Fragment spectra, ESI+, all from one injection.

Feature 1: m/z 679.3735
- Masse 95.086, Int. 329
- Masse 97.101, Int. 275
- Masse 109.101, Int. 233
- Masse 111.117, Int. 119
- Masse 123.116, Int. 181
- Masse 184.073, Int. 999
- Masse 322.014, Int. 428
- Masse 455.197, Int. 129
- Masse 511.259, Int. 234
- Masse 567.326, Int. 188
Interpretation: Low-mass fragments fit 123.116 C9H15+, 111.117 C8H15+, 109.101 C8H13+, 97.101 C7H13+, 95.086 C7H11+. No confident formula. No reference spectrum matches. Retention 42.0 min.

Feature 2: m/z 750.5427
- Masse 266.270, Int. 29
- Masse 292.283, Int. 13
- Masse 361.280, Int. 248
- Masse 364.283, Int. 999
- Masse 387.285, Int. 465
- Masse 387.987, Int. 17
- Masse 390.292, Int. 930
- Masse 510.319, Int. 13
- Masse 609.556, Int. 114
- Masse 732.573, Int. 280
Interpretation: Ion formula C43H77NO7P+; adduct and structure open. A better scan would help confirm this. Retention 43.1 min.

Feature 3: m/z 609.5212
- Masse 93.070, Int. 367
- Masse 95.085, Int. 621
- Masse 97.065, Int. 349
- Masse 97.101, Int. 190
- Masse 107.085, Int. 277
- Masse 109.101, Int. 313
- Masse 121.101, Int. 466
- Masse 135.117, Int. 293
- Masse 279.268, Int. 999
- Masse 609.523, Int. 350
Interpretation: Candidate ion formulas, none certain: C41H69O3+ (score 0.74, explains 100%); C36H69N2O5+ (score 0.23, explains 100%). The first would be C41H68O3 as [M+H]+. Assuming C41H69O3+: peaks explained: 279.268 C19H35O+, 135.117 C10H15+, 121.101 C9H13+, 109.101 C8H13+, 107.085 C8H11+, 97.101 C7H13+, 97.065 C6H9O+, 95.085 C7H11+, 93.070 C7H9+. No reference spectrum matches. Retention 43.4 min.

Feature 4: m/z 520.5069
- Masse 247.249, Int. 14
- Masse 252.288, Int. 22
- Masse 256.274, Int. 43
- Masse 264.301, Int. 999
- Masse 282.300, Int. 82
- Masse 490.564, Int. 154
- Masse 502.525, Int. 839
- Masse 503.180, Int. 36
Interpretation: Ion formula C34H66NO2+; adduct and structure open. A better scan would help confirm this. Much of the strong signal is not assigned to this ion. Retention 43.9 min.

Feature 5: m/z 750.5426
- Masse 184.048, Int. 28
- Masse 266.280, Int. 31
- Masse 361.275, Int. 166 <C23H37O3+>
- Masse 364.283, Int. 999 <C22H38NO3+>
- Masse 365.307, Int. 19
- Masse 387.313, Int. 504 <C25H41NO2+•>
- Masse 390.300, Int. 651 <C24H40NO3+>
- Masse 392.253, Int. 11
- Masse 609.584, Int. 97
- Masse 732.591, Int. 239
Interpretation: Best ion formula, uncertain: C43H77NO7P+. Likely class: Glycerophospholipids. A better scan would help confirm this. Confidence 0.90. Retention 44.1 min.

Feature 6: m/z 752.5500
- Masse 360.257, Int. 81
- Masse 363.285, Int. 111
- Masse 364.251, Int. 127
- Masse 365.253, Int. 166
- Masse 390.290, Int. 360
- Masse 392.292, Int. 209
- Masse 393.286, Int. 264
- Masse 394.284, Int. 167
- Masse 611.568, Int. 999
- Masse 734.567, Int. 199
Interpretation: Best ion formula, uncertain: C43H77NO7P+. What was isolated is the M+2 isotope of that ion. Confidence 0.79. Retention 45.1 min.

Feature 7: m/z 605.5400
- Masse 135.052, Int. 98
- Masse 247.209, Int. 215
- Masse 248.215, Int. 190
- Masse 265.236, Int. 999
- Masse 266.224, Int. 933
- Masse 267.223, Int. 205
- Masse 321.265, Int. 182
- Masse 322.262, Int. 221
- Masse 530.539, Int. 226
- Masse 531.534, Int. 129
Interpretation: Best ion formula, uncertain: C39H71O4+. What was isolated is the M+2 isotope of that ion. Retention 45.1 min.

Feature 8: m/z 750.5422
- Masse 184.047, Int. 34
- Masse 294.273, Int. 20
- Masse 359.261, Int. 298 <C26H33N+•>
- Masse 361.274, Int. 40 <C23H37O3+>
- Masse 364.264, Int. 520 <C25H34NO+>
- Masse 387.307, Int. 230
- Masse 390.268, Int. 137
- Masse 392.286, Int. 999
- Masse 609.559, Int. 61 <C42H73O2+ loss of CH4NO5P>
- Masse 732.582, Int. 244
Interpretation: Best ion formula, uncertain: C43H77NO7P+. Confidence 0.66. Retention 45.2 min.

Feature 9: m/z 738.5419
- Masse 280.277, Int. 16
- Masse 361.274, Int. 321 <C23H37O3+>
- Masse 378.239, Int. 999 <C18H37NO5P+>
- Masse 378.856, Int. 55
- Masse 597.525, Int. 31
- Masse 720.561, Int. 155
Interpretation: Best ion formula, uncertain: C42H77NO7P+. A better scan would help confirm this. Confidence 0.81. Retention 45.7 min.

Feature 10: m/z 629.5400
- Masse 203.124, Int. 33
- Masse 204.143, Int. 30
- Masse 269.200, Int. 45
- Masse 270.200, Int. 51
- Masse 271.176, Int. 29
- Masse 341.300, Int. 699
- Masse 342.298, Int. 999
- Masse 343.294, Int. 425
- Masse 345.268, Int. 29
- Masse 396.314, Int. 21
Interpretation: Best ion formula, uncertain: C41H71O4+. What was isolated is the M+2 isotope of that ion. Retention 46.1 min.

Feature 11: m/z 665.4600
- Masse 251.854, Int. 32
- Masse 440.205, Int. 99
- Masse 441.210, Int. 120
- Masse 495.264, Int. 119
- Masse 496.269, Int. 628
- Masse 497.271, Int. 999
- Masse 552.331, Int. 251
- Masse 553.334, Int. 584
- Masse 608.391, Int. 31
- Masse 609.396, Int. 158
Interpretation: Best ion formula, uncertain: C42H64O4P+. What was isolated is the M+2 isotope of that ion. Retention 46.9 min.

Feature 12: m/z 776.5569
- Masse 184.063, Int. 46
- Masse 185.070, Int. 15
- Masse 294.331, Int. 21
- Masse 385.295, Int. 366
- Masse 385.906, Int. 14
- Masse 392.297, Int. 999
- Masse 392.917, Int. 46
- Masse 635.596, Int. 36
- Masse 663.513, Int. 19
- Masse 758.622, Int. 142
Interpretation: Best ion formula, uncertain: C45H79NO7P+. A better scan would help confirm this. Retention 47.4 min.

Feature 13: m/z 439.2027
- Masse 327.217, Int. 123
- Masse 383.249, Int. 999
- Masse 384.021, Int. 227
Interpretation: Best ion formula, uncertain: C26H32O4P+. A better scan would help confirm this. Much of the strong signal is not assigned to this ion. Retention 47.6 min.

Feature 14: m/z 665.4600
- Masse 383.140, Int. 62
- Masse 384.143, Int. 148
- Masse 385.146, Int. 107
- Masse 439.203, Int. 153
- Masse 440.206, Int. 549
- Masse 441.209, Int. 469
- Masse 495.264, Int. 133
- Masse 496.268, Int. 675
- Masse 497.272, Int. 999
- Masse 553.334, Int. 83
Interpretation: Best ion formula, uncertain: C42H64O4P+. What was isolated is the M+2 isotope of that ion. Retention 48.0 min.

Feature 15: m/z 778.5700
- Masse 93.070, Int. 355 <C7H9+>
- Masse 95.085, Int. 345 <C7H11+>
- Masse 184.073, Int. 999 <C5H15NO4P+>
- Masse 295.319, Int. 349
- Masse 385.274, Int. 426 <C25H37O3+>
- Masse 386.276, Int. 830
- Masse 387.281, Int. 604
- Masse 389.305, Int. 807 <C25H41O3+>
- Masse 392.293, Int. 405
- Masse 415.320, Int. 469 <C27H43O3+>
Interpretation: Best ion formula, uncertain: C45H81NO7P+. Confidence 0.59. Retention 48.2 min.

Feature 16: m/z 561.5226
- Masse 93.070, Int. 233 <C7H9+>
- Masse 95.085, Int. 582 <C7H11+>
- Masse 97.065, Int. 254 <C6H9O+>
- Masse 97.101, Int. 297 <C7H13+>
- Masse 107.085, Int. 227 <C8H11+>
- Masse 109.101, Int. 387 <C8H13+>
- Masse 121.101, Int. 514 <C9H13+>
- Masse 123.117, Int. 165 <C9H15+>
- Masse 135.117, Int. 386 <C10H15+>
- Masse 279.268, Int. 999 <C19H35O+>
Interpretation: Ion C37H69O3+, likely [M+H]+ of C37H68O3; structure open. Confidence 0.82. Retention 48.2 min.

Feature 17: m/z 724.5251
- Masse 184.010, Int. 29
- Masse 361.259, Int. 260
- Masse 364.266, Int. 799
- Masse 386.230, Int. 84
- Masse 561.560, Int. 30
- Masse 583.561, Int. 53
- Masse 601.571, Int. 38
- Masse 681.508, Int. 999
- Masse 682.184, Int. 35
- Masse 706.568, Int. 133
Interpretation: Best ion formula, uncertain: C41H75NO7P+. A better scan would help confirm this. Retention 48.5 min.

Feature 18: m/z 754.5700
- Masse 184.073, Int. 863 <C5H15NO4P+>
- Masse 203.180, Int. 368 <C15H23+>
- Masse 294.316, Int. 343 <C20H40N+>
- Masse 295.319, Int. 433
- Masse 361.273, Int. 692 <C23H37O3+>
- Masse 362.277, Int. 999
- Masse 363.279, Int. 556
- Masse 392.292, Int. 363 <C20H43NO4P+>
- Masse 393.296, Int. 528
- Masse 394.298, Int. 300
Interpretation: Best ion formula, uncertain: C43H81NO7P+. A better scan would help confirm this. Confidence 0.69. Retention 48.7 min.

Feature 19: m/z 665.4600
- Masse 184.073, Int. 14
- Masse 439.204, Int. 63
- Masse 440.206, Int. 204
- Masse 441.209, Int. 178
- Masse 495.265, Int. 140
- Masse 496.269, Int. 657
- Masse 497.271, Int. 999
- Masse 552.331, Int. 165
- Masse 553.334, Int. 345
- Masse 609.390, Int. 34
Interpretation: Best ion formula, uncertain: C42H64O4P+. What was isolated is the M+2 isotope of that ion. Retention 49.0 min.

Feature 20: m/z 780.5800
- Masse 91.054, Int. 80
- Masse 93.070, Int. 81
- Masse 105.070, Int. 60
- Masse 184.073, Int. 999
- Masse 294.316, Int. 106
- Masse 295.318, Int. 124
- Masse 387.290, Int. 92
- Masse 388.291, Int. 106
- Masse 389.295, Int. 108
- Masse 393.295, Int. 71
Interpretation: Best ion formula, uncertain: C45H81NO7P+. What was isolated is the M+2 isotope of that ion. Confidence 0.57. Retention 49.2 min.

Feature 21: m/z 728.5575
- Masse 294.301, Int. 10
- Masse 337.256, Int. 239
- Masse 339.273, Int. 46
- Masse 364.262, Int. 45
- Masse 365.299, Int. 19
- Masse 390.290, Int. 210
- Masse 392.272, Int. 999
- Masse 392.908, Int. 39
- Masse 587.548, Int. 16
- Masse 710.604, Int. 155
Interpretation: Ion C41H79NO7P+, likely [M+H]+ of C41H78NO7P; structure open. Likely class: Glycerophospholipids. A better scan would help confirm this. Confidence 0.85. Retention 49.9 min.

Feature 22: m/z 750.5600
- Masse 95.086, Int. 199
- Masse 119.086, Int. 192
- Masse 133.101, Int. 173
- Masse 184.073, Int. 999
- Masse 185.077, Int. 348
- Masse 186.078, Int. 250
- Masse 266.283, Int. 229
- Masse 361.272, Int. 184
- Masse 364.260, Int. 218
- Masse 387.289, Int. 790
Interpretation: Low-mass fragments fit 133.101 C10H13+, 119.086 C9H11+, 95.086 C7H11+. No confident formula. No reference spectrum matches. Retention 49.9 min.

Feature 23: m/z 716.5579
- Masse 184.057, Int. 63
- Masse 325.284, Int. 49
- Masse 339.320, Int. 281
- Masse 353.340, Int. 27
- Masse 364.286, Int. 90 <C22H38NO3+>
- Masse 378.287, Int. 999
- Masse 378.946, Int. 47
- Masse 392.302, Int. 220
- Masse 575.578, Int. 43 <C39H75O2+ loss of CH4NO5P>
- Masse 698.612, Int. 182
Interpretation: Best ion formula, uncertain: C40H79NO7P+. A better scan would help confirm this. Confidence 0.70. Retention 51.0 min.

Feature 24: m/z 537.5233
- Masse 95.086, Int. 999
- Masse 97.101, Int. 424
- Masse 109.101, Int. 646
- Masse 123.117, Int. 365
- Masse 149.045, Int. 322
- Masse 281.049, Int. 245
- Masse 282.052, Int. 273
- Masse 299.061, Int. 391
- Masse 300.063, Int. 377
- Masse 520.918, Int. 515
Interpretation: Low-mass fragments fit 123.117 C9H15+, 109.101 C8H13+, 97.101 C7H13+, 95.086 C7H11+. No confident formula. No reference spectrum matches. Retention 51.1 min.

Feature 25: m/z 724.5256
- Masse 266.256, Int. 22
- Masse 361.261, Int. 326 <C22H35NO3+•>
- Masse 364.241, Int. 999
- Masse 364.848, Int. 60
- Masse 583.580, Int. 24
- Masse 600.589, Int. 23
- Masse 681.522, Int. 51 <C40H74O6P+ loss of HNCO>
- Masse 706.561, Int. 160
- Masse 707.450, Int. 10
Interpretation: Ion formula C41H75NO7P+; adduct and structure open. A better scan would help confirm this. Confidence 0.95. Retention 51.1 min.

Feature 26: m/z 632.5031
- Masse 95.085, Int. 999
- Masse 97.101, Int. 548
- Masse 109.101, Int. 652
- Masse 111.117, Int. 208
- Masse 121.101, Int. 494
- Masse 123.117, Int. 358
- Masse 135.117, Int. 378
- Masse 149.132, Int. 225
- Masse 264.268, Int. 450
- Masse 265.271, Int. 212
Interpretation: Candidate ion formulas, none certain: C42H66NO3+ (score 0.60, explains 80%). Assuming C42H66NO3+: assigned ions: 264.268 C18H34N+, 149.132 C11H17+, 135.117 C10H15+, 123.117 C9H15+, 121.101 C9H13+, 111.117 C8H15+, 109.101 C8H13+, 97.101 C7H13+, 95.085 C7H11+. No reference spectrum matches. Retention 51.2 min.

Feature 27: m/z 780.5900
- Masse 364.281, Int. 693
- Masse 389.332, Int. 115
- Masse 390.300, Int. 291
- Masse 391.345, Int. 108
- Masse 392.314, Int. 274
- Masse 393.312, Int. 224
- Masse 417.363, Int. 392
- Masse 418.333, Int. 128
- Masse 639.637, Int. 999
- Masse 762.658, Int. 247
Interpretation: Best ion formula, uncertain: C45H83NO7P+. A better scan would help confirm this. Retention 51.3 min.

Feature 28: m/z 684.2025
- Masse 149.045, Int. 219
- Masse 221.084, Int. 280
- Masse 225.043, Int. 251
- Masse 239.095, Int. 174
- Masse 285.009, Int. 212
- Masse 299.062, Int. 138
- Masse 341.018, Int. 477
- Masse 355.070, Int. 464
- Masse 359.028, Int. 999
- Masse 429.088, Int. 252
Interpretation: Reads as siloxane background ion. Confidence 0.95. Retention 51.5 min.

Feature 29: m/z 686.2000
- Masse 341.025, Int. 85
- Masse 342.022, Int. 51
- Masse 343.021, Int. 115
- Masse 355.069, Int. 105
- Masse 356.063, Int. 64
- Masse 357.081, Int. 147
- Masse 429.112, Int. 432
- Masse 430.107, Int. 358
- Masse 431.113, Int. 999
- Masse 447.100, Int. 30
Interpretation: Reads as siloxane background ion. A better scan would help confirm this. Confidence 0.93. Retention 51.6 min.

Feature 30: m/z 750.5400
- Masse 95.085, Int. 31
- Masse 120.966, Int. 28
- Masse 164.009, Int. 39
- Masse 184.073, Int. 999 <C5H15NO4P+>
- Masse 185.077, Int. 302
- Masse 186.078, Int. 226
- Masse 187.081, Int. 30
- Masse 266.285, Int. 26
- Masse 387.289, Int. 143 <C25H39O3+>
- Masse 707.492, Int. 24
Interpretation: Best ion formula, uncertain: C43H77NO7P+. Confidence 0.82. Retention 51.8 min.

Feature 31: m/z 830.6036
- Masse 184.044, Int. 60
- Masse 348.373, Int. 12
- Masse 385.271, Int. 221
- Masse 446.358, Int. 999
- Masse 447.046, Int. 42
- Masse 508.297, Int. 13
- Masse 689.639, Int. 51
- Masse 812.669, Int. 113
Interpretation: Ion formula C49H85NO7P+; adduct and structure open. A better scan would help confirm this. Retention 52.1 min.

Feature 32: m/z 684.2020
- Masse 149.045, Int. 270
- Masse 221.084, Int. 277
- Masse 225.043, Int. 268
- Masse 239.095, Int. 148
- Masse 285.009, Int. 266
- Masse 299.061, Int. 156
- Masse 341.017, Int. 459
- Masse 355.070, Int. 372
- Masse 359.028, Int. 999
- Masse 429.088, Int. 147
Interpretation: Reads as siloxane background ion. Confidence 0.95. Retention 52.5 min.

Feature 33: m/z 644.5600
- Masse 95.086, Int. 60 <C7H11+>
- Masse 109.101, Int. 47 <C8H13+>
- Masse 123.117, Int. 31
- Masse 250.253, Int. 255 <C17H32N+>
- Masse 262.252, Int. 999 <C18H32N+>
- Masse 264.268, Int. 123 <C18H34N+>
- Masse 280.263, Int. 140 <C18H34NO+>
- Masse 292.730, Int. 31
- Masse 383.824, Int. 35
- Masse 544.426, Int. 36
Interpretation: Best ion formula, uncertain: C41H74NO4+. A better scan would help confirm this. Confidence 0.77. Retention 52.8 min.

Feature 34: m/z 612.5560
- Masse 93.070, Int. 102 <C7H9+>
- Masse 95.085, Int. 141 <C7H11+>
- Masse 135.116, Int. 94
- Masse 241.928, Int. 86
- Masse 252.180, Int. 85 <C11H26NO5+>
- Masse 264.268, Int. 999 <C18H34N+>
- Masse 313.271, Int. 143
- Masse 337.336, Int. 99
- Masse 388.776, Int. 96
- Masse 517.486, Int. 85
Interpretation: Best ion formula, uncertain: C37H74NO5+. Confidence 0.74. Retention 53.1 min.

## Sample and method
Species: Homo sapiens
MS platform: LTQ Orbitrap Velos
Preparation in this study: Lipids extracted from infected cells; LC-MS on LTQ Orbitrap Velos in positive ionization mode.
Treatment: mock infection
Method: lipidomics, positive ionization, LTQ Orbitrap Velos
Dose: MOI 5
Time: 72 h post-infection
Strain: 2B4
Material: cells
Project: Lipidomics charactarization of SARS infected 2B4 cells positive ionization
Keywords: proteomics
Accession: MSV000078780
